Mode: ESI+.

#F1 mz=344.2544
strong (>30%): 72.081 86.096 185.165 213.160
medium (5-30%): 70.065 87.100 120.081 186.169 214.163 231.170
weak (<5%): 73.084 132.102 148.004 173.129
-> Tentatively Val-Leu-Ile, CCC(C)C(NC(=O)C(CC(C)C)NC(=O)C(N)C(C)C)C(=O)O or a related isomer (C17H33N3O4, [M+H]+). It comes off at 2.5 min.
Annotated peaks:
231.170 C11H23N2O3+
213.160 C11H21N2O2+
185.165 C10H21N2O+
132.102 C6H14NO2+
120.081 C8H10N+
86.096 C5H12N+
72.081 C4H10N+
70.065 C4H8N+
Ranked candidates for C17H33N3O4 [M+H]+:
Val-Ile-Ile, CCC(C)C(NC(=O)C(NC(=O)C(N)C(C)C)C(C)CC)C(=O)O, p=6%
Val-Ile-Leu, CCC(C)C(NC(=O)C(N)C(C)C)C(=O)NC(CC(C)C)C(=O)O, p=4%
Val-Leu-Ile, CCC(C)C(NC(=O)C(CC(C)C)NC(=O)C(N)C(C)C)C(=O)O, p=3%
other, p=87%

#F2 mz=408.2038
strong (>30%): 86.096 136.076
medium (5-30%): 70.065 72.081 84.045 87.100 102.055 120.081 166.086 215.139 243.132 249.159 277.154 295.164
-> Best ion formula, uncertain: C21H30NO7+. This spectrum alone may not be enough to confirm it. It comes off at 2.6 min.
Annotated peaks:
166.086 C9H12NO2+

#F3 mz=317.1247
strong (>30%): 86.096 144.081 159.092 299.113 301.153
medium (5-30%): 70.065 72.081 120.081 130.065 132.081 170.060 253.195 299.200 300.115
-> Best ion formula, uncertain: C15H17N4O4+. It comes off at 2.6 min.
Annotated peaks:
299.113 C15H15N4O3+ (H2O lost)
170.060 C11H8NO+
159.092 C10H11N2+
144.081 C10H10N+
132.081 C9H10N+
130.065 C9H8N+
120.081 C8H10N+
86.096 C5H12N+
72.081 C4H10N+
70.065 C4H8N+

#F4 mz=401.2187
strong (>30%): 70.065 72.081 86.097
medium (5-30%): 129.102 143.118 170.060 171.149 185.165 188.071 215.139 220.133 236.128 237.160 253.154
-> Tentatively CC(C)C(NC(=O)C1CCCN1C(=O)C(N)Cc1c[nH]c2ccccc12)C(=O)O or a related isomer (C21H28N4O4, [M+H]+). A better scan would help confirm this. It comes off at 2.6 min.
Annotated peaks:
253.154 C13H21N2O3+
237.160 C13H21N2O2+
236.128 C13H18NO3+
220.133 C13H18NO2+
215.139 C10H19N2O3+
188.071 C11H10NO2+
185.165 C10H21N2O+
171.149 C9H19N2O+
170.060 C11H8NO+
143.118 C7H15N2O+
129.102 C6H13N2O+
86.097 C5H12N+
72.081 C4H10N+
70.065 C4H8N+
Ranked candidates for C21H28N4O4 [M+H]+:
CC(C)C(NC(=O)C1CCCN1C(=O)C(N)Cc1c[nH]c2ccccc12)C(=O)O, p=39%
CC(C)C(NC(=O)C(N)Cc1c[nH]c2ccccc12)C(=O)N1CCCC1C(=O)O, p=3%
other, p=58%

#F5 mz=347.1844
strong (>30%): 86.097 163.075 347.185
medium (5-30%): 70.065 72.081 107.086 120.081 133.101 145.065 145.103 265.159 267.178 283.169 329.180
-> Neutral losses: CH2O2 + H2O to 283.169. Fragments with one fitting formula: 133.101 C10H13+, 120.081 C8H10N+, 107.086 C8H11+, 86.097 C5H12N+, 72.081 C4H10N+, 70.065 C4H8N+. No formula scored well. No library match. It comes off at 2.6 min.

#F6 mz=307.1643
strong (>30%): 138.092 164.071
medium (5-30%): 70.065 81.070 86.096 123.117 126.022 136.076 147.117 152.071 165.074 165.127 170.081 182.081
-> Best ion formula, uncertain: C14H24N2NaO4+. This ion alone may not settle the call. It comes off at 2.6 min.
Annotated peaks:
182.081 C9H12NO3+
170.081 C8H12NO3+
165.127 C11H17O+
164.071 C9H10NO2+
152.071 C8H10NO2+
147.117 C11H15+
138.092 C8H12NO+
136.076 C8H10NO+
123.117 C9H15+
86.096 C5H12N+
81.070 C6H9+
70.065 C4H8N+

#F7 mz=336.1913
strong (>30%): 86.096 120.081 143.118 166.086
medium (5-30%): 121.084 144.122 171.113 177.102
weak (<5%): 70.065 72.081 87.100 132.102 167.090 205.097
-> Tentatively Gly-Leu-Phe, CC(C)CC(NC(=O)CN)C(=O)NC(Cc1ccccc1)C(=O)O or a related isomer (C17H25N3O4, [M+H]+). It comes off at 2.6 min.
Annotated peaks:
205.097 C11H13N2O2+
177.102 C10H13N2O+
171.113 C8H15N2O2+
166.086 C9H12NO2+
143.118 C7H15N2O+
120.081 C8H10N+
86.096 C5H12N+
70.065 C4H8N+
Ranked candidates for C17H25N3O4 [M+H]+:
Gly-Leu-Phe, CC(C)CC(NC(=O)CN)C(=O)NC(Cc1ccccc1)C(=O)O, p=29%
Gly-Phe-Leu, CC(C)CC(NC(=O)C(Cc1ccccc1)NC(=O)CN)C(=O)O, p=5%
Gly-Phe-Ile, CCC(C)C(NC(=O)C(Cc1ccccc1)NC(=O)CN)C(=O)O, p=5%
Gly-Ile-Phe, CCC(C)C(NC(=O)CN)C(=O)NC(Cc1ccccc1)C(=O)O, p=5%
other, p=56%

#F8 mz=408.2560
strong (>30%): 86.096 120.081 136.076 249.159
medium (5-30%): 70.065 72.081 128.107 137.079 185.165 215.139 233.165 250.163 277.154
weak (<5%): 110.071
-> Fragments with one fitting formula: 120.081 C8H10N+, 86.096 C5H12N+, 72.081 C4H10N+, 70.065 C4H8N+. No formula scored well. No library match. It comes off at 2.6 min.

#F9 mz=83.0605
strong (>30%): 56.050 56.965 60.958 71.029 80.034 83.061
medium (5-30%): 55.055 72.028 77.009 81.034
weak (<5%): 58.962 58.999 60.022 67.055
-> The ion is C4H7N2+. A better scan would help confirm this. Some main peaks are unassigned, so the spectrum may be mixed. It comes off at 2.6 min.

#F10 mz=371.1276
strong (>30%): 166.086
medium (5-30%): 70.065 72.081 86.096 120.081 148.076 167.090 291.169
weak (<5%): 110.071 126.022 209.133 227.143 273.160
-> Fragments with one fitting formula: 120.081 C8H10N+, 86.096 C5H12N+, 72.081 C4H10N+, 70.065 C4H8N+. Tentative formulas, best first: C16H23N2O6S+ 0.16. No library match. It comes off at 2.7 min.

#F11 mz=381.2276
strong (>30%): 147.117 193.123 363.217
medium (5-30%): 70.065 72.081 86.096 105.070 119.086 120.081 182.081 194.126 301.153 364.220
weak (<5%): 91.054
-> Neutral losses: H2O to 363.217. Tentative formulas, best first: C22H29N4O2+ 0.53. The first would be C22H28N4O2 as [M+H]+. Assuming C22H29N4O2+: peaks explained: 363.217 C22H27N4O+, 193.123 C12H17O2+, 147.117 C11H15+, 120.081 C8H10N+, 119.086 C9H11+, 105.070 C8H9+, 91.054 C7H7+, 86.096 C5H12N+, 72.081 C4H10N+, 70.065 C4H8N+. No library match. It comes off at 2.7 min.

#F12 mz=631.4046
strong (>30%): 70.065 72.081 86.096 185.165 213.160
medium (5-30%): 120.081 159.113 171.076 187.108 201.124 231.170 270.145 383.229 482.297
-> Tentatively CC(C)CC(N)C(=O)NC(C(=O)NC(C(=O)NC(C(=O)NC(CO)C(=O)NC(CC(C)C)C(=O)O)C(C)C)C(C)O)C(C)C or a related isomer (C29H54N6O9, [M+H]+). It comes off at 2.7 min.
Annotated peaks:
482.297 C23H40N5O6+
270.145 C12H20N3O4+
231.170 C11H23N2O3+
213.160 C11H21N2O2+
201.124 C9H17N2O3+
187.108 C8H15N2O3+
185.165 C10H21N2O+
171.076 C7H11N2O3+
159.113 C7H15N2O2+
120.081 C8H10N+
86.096 C5H12N+
72.081 C4H10N+
70.065 C4H8N+

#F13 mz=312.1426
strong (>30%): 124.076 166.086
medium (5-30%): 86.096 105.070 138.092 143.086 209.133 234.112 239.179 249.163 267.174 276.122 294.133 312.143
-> Best ion formula, uncertain: C15H22NO6+. It comes off at 2.7 min.
Annotated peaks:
312.143 C15H22NO6+ precursor
294.133 C15H20NO5+ (H2O lost)
276.122 C15H18NO4+ (2 H2O lost)
234.112 C13H16NO3+ (C2H6O3 lost)
166.086 C9H12NO2+
143.086 C11H11+
138.092 C8H12NO+
124.076 C7H10NO+
105.070 C8H9+
86.096 C5H12N+
Ranked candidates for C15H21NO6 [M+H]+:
Domoic acid, CC(=CC=CC(C)C(=O)O)C1CNC(C(=O)O)C1CC(=O)O, p=22%
other, p=78%

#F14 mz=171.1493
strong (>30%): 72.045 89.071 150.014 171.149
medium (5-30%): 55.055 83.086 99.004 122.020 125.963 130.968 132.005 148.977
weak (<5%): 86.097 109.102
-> Tentatively 3-Cyclohexyl-1,1-dimethylurea, CN(C)C(=O)NC1CCCCC1 (C9H18N2O, [M+H]+). It comes off at 2.7 min.
Annotated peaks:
171.149 C9H19N2O+ precursor
89.071 C3H9N2O+ (C6H10 lost)
86.097 C5H12N+ (C4H7NO lost)
83.086 C6H11+ (C3H8N2O lost)
72.045 C3H6NO+ (C6H13N lost)
55.055 C4H7+
Ranked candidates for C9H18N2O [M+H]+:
3-Cyclohexyl-1,1-dimethylurea, CN(C)C(=O)NC1CCCCC1, p=62%
other, p=38%

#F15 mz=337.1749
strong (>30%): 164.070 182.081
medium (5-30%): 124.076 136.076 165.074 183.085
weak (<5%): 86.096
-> Ion C17H25N2O5+, likely [M+H]+ of C17H24N2O5; structure open. A better scan would help confirm this. It comes off at 2.7 min.
Annotated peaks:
182.081 C9H12NO3+
164.070 C9H10NO2+
136.076 C8H10NO+
124.076 C7H10NO+

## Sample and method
Source: Mus musculus
MS platform: Q-Exactive
Preparation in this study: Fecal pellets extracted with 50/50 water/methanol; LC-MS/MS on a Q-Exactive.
Latitude and longitude as deposited: 32.84 N, 117.26 W
Material: feces
Dose: 6 weeks
Time: collection 3
Treatment: room air control
Cage: 7
Genotype: LDLR knockout
Medium: high-fat diet
Extract: 50/50 water/methanol
Setting: On counter
Study: Mouse Fecal Metabolites
Repository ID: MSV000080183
